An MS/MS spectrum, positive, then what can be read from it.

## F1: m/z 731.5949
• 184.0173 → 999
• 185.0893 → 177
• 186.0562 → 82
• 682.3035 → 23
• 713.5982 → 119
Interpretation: Tentative composition C41H82N2O6P+. The selected precursor is its M+2 isotope peak. Observed at 18.6 min.

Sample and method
Organism or sample type: Homo sapiens
Acquired on: LTQ Velos ETD
Study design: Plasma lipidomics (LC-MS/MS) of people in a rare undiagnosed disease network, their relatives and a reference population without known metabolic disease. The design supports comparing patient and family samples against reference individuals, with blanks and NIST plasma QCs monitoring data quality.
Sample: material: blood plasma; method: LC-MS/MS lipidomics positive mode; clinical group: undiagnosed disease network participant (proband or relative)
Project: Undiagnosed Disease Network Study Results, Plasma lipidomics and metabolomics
